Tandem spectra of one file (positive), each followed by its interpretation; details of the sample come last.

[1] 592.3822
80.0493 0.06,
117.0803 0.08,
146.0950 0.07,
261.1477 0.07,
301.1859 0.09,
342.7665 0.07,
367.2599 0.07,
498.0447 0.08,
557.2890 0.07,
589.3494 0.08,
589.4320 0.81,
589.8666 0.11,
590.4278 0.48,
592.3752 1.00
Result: Fragments with one fitting formula: 80.0493 C5H6N+. Retention 6.7 min.

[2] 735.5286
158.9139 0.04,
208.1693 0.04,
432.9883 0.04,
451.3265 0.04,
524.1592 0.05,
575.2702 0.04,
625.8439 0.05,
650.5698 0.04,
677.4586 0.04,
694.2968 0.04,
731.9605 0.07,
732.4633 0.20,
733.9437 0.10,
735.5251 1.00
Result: Unknown. Retention 6.8 min.

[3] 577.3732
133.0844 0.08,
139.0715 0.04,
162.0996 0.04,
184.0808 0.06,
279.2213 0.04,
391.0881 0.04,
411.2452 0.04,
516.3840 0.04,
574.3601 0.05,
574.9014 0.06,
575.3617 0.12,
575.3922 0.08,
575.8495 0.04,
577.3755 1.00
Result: Ion formula probably C33H53O8+. This scan alone may not settle the call. Retention 6.9 min.

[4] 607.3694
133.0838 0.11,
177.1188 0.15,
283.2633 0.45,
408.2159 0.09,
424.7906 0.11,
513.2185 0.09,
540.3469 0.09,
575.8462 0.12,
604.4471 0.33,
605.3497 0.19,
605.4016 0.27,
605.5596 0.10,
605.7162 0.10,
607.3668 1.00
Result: Losses from the precursor: C12H20O10 to 283.2633. Retention 7.0 min.

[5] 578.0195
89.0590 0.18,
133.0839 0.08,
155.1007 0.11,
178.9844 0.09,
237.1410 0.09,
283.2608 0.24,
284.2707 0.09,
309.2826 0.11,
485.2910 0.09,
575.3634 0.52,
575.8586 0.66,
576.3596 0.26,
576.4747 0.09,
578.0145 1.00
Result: Fragments with one fitting formula: 89.0590 C4H9O2+. Commonly read as 89.0590 (polyethylene glycol unit), though other structures fit. Retention 7.0 min.

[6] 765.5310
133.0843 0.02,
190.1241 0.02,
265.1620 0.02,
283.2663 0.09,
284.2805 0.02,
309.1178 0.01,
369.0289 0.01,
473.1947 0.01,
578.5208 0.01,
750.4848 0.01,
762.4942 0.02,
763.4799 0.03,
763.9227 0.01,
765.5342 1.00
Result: Ion formula probably C38H78NaO13+. This ion alone may not settle the call. Retention 7.0 min.

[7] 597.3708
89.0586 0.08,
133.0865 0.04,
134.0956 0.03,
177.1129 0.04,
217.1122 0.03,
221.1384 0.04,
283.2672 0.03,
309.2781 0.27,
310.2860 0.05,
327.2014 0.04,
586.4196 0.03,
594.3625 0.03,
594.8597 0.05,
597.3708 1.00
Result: Fragments with one fitting formula: 134.0956 C9H12N+. Retention 7.0 min.

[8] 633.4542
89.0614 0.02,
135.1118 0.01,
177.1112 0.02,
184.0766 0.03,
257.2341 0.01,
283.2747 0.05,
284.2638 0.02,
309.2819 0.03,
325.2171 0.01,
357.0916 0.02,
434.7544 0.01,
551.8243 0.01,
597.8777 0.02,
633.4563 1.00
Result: Fragments with one fitting formula: 135.1118 C5H15N2O2+. Retention 7.1 min.
